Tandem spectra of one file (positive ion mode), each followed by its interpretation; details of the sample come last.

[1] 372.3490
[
81.072/31.9
83.085/16.4 C6H11+
89.057/14.6
95.085/53.4 C7H11+
109.101/29.0 C8H13+
110.104/4.8
111.119/4.3 C8H15+
119.084/6.7 C9H11+
125.136/4.9
147.118/6.1 C11H15+
165.168/4.6
166.164/6.1
169.125/6.8
183.137/4.8 C11H19O2+
193.194/15.1 C14H25+
208.221/4.7
211.171/4.2
221.218/6.0
221.244/7.1
237.221/5.6
245.221/6.8
249.257/8.1
253.206/4.0
255.272/7.0
277.295/5.0
287.262/6.8
305.290/25.5
309.317/17.0 C21H41O+ (loss of CH5NO2)
310.325/6.6
323.291/29.6 C21H39O2+ (loss of CH7NO)
337.313/10.4 C22H41O2+ (loss of H2O + NH3)
342.211/6.4
342.851/6.6
355.319/100.0 C22H43O3+ (loss of NH3)
356.325/4.4
]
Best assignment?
Likely 3-hexadecyl-4-methoxy-5-methyloxolan-2-one, CCCCCCCCCCCCCCCCC1C(=O)OC(C)C1OC or a close isomer (C22H42O3, [M+NH4]+). Likely class: Fatty Acyls. RT 5.3 min.
Structure candidates for C22H42O3 [M+NH4]+, most likely first: 3-hexadecyl-4-methoxy-5-methyloxolan-2-one, CCCCCCCCCCCCCCCCC1C(=O)OC(C)C1OC, p=43%; none of these, p=57%

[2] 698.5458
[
73.029/6.7 C3H5O2+
115.088/10.7
133.087/8.4 C6H13O3+
310.886/4.4
311.295/100.0 C20H39O2+
312.301/11.8
681.508/9.8 C36H73O11+ (loss of NH3)
]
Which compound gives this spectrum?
Tentatively CCCCCCCCCCCCCCCCCC(=O)OCCOCCOCCOCCOCCOCCOCCOCCOCCO or a related isomer (C36H72O11, [M+NH4]+). Likely class: Fatty Acyls. RT 5.1 min.
Structure candidates for C36H72O11 [M+NH4]+, most likely first: CCCCCCCCCCCCCCCCCC(=O)OCCOCCOCCOCCOCCOCCOCCOCCOCCO, p=69%; none of these, p=31%

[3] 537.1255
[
71.050/4.6 C4H7O+
85.029/7.9 C4H5O2+
183.029/4.3 C8H7O5+
334.032/11.1
349.056/77.9 C16H13O9+
350.060/8.4
391.015/4.3 C13H11O14+
391.066/100.0 C18H15O10+
392.072/12.5
]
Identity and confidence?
Tentatively COc1cc(O)c2c(=O)c(OC3OC(C)C(O)C(O)C3O)c(-c3cc(O)c(O)c(O)c3)oc2c1OC(C)=O or a related isomer (C24H24O14, [M+H]+). Likely class: Flavonoids. RT 2.5 min.
Structure candidates for C24H24O14 [M+H]+, most likely first: COc1cc(O)c2c(=O)c(OC3OC(C)C(O)C(O)C3O)c(-c3cc(O)c(O)c(O)c3)oc2c1OC(C)=O, p=43%; none of these, p=57%

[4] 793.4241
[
85.029/15.9 C4H5O2+
95.084/5.6 C7H11+
127.042/4.4
129.054/9.1 C6H9O3+
135.117/9.6 C10H15+
139.112/8.2 C9H15O+
145.047/5.3
147.065/9.5 C6H11O4+
147.119/4.5
149.132/11.1 C11H17+
161.131/4.3
163.147/10.1 C12H19+
175.147/4.6 C13H19+
269.228/23.3 C20H29+
270.226/5.1
287.236/46.5 C20H31O+
288.244/7.7
305.247/100.0 C20H33O2+
306.251/21.4
309.117/12.8 C12H21O9+
323.257/32.6 C20H35O3+
324.262/5.8
]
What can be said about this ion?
Likely CC1OC(OC2C(CO)OC(OC3CCC4(C)C5CCC(C)(C(CO)OC6OC(CO)C(O)C(O)C6O)CC5=CCC4C3(C)C)C(O)C2O)C(O)C(O)C1O or a close isomer (C38H64O17, [M+H]+). Likely class: Prenol lipids. RT 2.3 min.
Structure candidates for C38H64O17 [M+H]+, most likely first: CC1OC(OC2C(CO)OC(OC3CCC4(C)C5CCC(C)(C(CO)OC6OC(CO)C(O)C(O)C6O)CC5=CCC4C3(C)C)C(O)C2O)C(O)C(O)C1O, p=89%; none of these, p=11%

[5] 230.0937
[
115.055/87.7 C9H7+
116.057/8.4
130.065/12.6 C9H8N+
141.058/4.4
142.064/29.1 C10H8N+ (loss of C2H4N2O2)
170.061/100.0 C11H8NO+ (loss of CH4N2O)
171.061/4.8
]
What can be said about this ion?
Ion C12H12N3O2+, likely [M+H]+ of C12H11N3O2; structure open. RT 2.1 min.
Structure candidates for C12H11N3O2 [M+H]+, most likely first: 2-amino-5-(1H-indol-3-ylmethyl)-1,3-oxazol-4-ol, Nc1nc(O)c(Cc2c[nH]c3ccccc23)o1, p=41%; [(E)-(2-hydroxynaphthalen-1-yl)methylideneamino]urea, NC(=O)NN=Cc1c(O)ccc2ccccc12, p=4%; none of these, p=55%

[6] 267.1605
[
83.049/11.1 C5H7O+
86.900/4.4
91.053/34.6 C7H7+
95.050/13.6 C6H7O+
95.087/9.4 C7H11+
105.071/60.0 C8H9+
106.078/16.7
109.054/10.9
109.099/9.9
117.071/8.5 C9H9+
119.085/100.0 C9H11+
120.087/6.5
121.110/5.8
123.116/20.3 C9H15+
130.076/19.1
133.064/5.9 C9H9O+
133.101/22.7 C10H13+
135.076/6.7
135.927/5.3
136.061/8.5
145.063/8.5 C10H9O+
145.100/5.9 C11H13+
147.082/9.9 C10H11O+
147.119/77.0
148.125/16.9
158.070/8.3
161.089/9.5
170.112/9.4
173.097/7.7 C12H13O+ (loss of C3H10O3)
175.123/15.4
175.149/9.9 C13H19+ (loss of C2H4O4)
193.120/5.3 C12H17O2+ (loss of C3H6O2)
203.145/9.5 C14H19O+ (loss of CH2O2 + H2O)
221.149/15.3
231.141/8.1
]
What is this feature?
Ion formula probably C15H23O4+. RT 3.0 min.

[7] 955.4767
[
85.029/40.3 C4H5O2+
111.116/7.8 C8H15+
129.055/32.7 C6H9O3+
137.132/11.0 C10H17+
139.112/15.3 C9H15O+
147.066/52.3 C6H11O4+
149.123/9.3
157.043/8.1
161.132/15.3 C12H17+
163.061/23.8 C6H11O5+
163.145/11.9
213.162/14.9 C16H21+
217.159/12.5 C15H21O+
219.202/8.0
229.191/8.1
243.217/14.1
245.224/12.2 C18H29+
261.228/9.5
268.114/8.9
269.225/45.0 C20H29+
270.231/14.4
271.141/9.6 C10H23O8+
273.100/13.1
285.214/8.9
287.234/49.6 C20H31O+
288.239/13.9
305.246/100.0 C20H33O2+
306.253/8.5
309.124/27.9 C23H17O+
323.258/29.0 C20H35O3+
433.295/9.5 C26H41O5+
460.678/8.2
469.320/14.1 C26H45O7+
485.308/9.4
541.273/7.6
761.881/8.4
]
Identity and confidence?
Ion C44H75O22+, likely [M+H]+ of C44H74O22; structure open. RT 2.3 min.
Structure candidates for C44H74O22 [M+H]+, most likely first: CC1OC(OC2C(CO)OC(OC3CCC4(C)C5CCC(C)(C(CO)OC6OC(COC7OC(CO)C(O)C(O)C7O)C(O)C(O)C6O)CC5=CCC4C3(C)C)C(O)C2O)C(O)C(O)C1O (in silico), p=9%; CC1OC(OC2C(CO)OC(OC3CCC4(C)C5CCC(C)(C(CO)OC6OC(CO)C(O)C(O)C6O)CC5=CCC4C3(C)C)C(O)C2OC2OC(CO)C(O)C(O)C2O)C(O)C(O)C1O (in silico), p=5%; CC1OC(OC2C(COC3OC(CO)C(O)C(O)C3O)OC(OC3CCC4(C)C5CCC(C)(C(CO)OC6OC(CO)C(O)C(O)C6O)CC5=CCC4C3(C)C)C(O)C2O)C(O)C(O)C1O (in silico), p=3%; none of these, p=83%

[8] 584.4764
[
71.084/8.7 C5H11+
87.081/5.4 C5H11O+
89.058/18.5
118.961/5.5
127.143/4.2
131.106/14.1 C7H15O2+
133.087/3.0 C6H13O3+
173.043/3.6 C7H9O5+
177.116/4.0
190.019/3.8 C2H8NO9+
199.196/5.1
209.144/6.7
213.166/5.3 C16H21+
215.200/5.2 C13H27O2+
223.142/4.5
243.233/9.1 C15H31O2+
322.061/4.5
410.308/6.3 C20H44NO7+
482.382/3.6 C28H52NO5+
487.236/4.2
567.442/14.1 C30H63O9+ (loss of NH3)
584.471/100.0 C30H66NO9+ precursor
]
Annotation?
Ion formula probably C30H66NO9+. A better scan would help confirm this. RT 4.6 min.

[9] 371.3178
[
79.056/10.6 C6H7+
83.085/14.4 C6H11+
93.069/19.5 C7H9+
95.085/57.3 C7H11+
98.068/10.3
99.080/36.0 C6H11O+
105.071/17.5 C8H9+
107.085/11.8 C8H11+
109.103/16.5 C8H13+
111.047/10.7
113.057/26.1
121.105/23.4
127.078/10.9
138.141/10.3
141.086/10.1
141.130/12.5
155.104/22.7
167.144/10.2 C11H19O+
169.119/10.4
177.167/17.9
185.113/21.1
187.148/9.9 C14H19+
199.092/10.1
213.144/15.3
241.175/15.7
255.187/19.2
265.215/10.2
269.209/32.8 C16H29O3+
275.275/18.9 C20H35+ (loss of C2H8O4)
283.227/17.5 C17H31O3+ (loss of C5H12O)
303.266/17.5 C21H35O+ (loss of CH8O3)
321.279/21.7 C21H37O2+ (loss of CH6O2)
335.289/19.6
335.323/10.7
336.309/10.9
353.303/100.0 C22H41O3+ (loss of H2O)
]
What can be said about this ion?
Ion formula probably C22H43O4+. RT 4.4 min.

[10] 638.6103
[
284.295/100.0 C18H38NO+
285.298/15.4
355.320/10.3 C22H43O3+
]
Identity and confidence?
Ion formula probably C40H80NO4+. RT 5.3 min.

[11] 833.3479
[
81.035/8.5 C5H5O+
83.049/97.9 C5H7O+
84.054/5.9
85.029/10.7 C4H5O2+
97.029/7.5 C5H5O2+
99.042/4.8
101.038/4.1 C8H5+
101.060/36.1 C5H9O2+
109.029/11.8 C6H5O2+
127.041/10.7 C6H7O3+
145.051/5.2 C6H9O4+
209.083/10.3 C11H13O4+
227.093/83.2 C11H15O5+
228.102/9.1
245.103/100.0 C11H17O6+
246.111/6.9
309.133/4.1 C16H21O6+
327.150/30.6
328.147/9.6
453.179/8.3
471.184/11.4 C22H31O11+
489.195/10.6 C22H33O12+
490.199/6.5
553.228/4.3
]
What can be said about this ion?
Ion formula probably C38H57O20+. RT 3.5 min.

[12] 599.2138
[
91.055/5.0 C7H7+
93.069/19.2 C7H9+
94.073/10.1
119.080/4.9
121.103/11.8 C9H13+
131.086/9.8 C10H11+
132.088/4.5
149.094/6.5 C10H13O+
281.084/7.4
283.061/100.0 C16H11O5+
284.069/14.0
295.061/5.3 C17H11O5+
297.076/8.6 C17H13O5+
299.057/27.0 C16H11O6+
307.064/7.6 C11H15O10+
309.078/14.5 C18H13O5+
313.067/41.6
314.072/7.7
323.110/4.6
334.023/6.2
335.056/4.5 C19H11O6+
337.067/5.7
338.082/5.2
347.196/4.6
349.069/34.6 C20H13O6+
350.078/9.9
351.080/10.7
368.082/5.9
379.083/31.5
397.096/30.3 C21H17O8+
398.095/7.5
415.108/13.5
545.174/4.6 C31H29O9+ (loss of 3 H2O)
563.194/24.9 C31H31O10+ (loss of 2 H2O)
581.198/4.4 C31H33O11+ (loss of H2O)
599.210/41.9 C31H35O12+ precursor
]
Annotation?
Ion formula probably C31H35O12+. RT 2.7 min.
Structure candidates for C31H34O12 [M+H]+, most likely first: C=CC(C)(O)CCC=C(C)C(=O)OCC1OC(c2c(O)cc3oc(-c4ccc(O)cc4)cc(=O)c3c2O)C(O)C(O)C1O, p=39%; C=CC(C)(O)CCC=C(C)C(=O)OCC1OC(c2c(O)cc(O)c3c(=O)cc(-c4ccc(O)cc4)oc23)C(O)C(O)C1O, p=11%; none of these, p=50%

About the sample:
MS platform: Maxis II HD Bruker q-TOF
Preparation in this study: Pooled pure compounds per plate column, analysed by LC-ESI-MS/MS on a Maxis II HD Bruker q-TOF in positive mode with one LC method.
Run type: standard
Material: (5R)-2-amino-5-(1H-indol-3-ylmethyl)-1,3-oxazol-4-one
Dataset: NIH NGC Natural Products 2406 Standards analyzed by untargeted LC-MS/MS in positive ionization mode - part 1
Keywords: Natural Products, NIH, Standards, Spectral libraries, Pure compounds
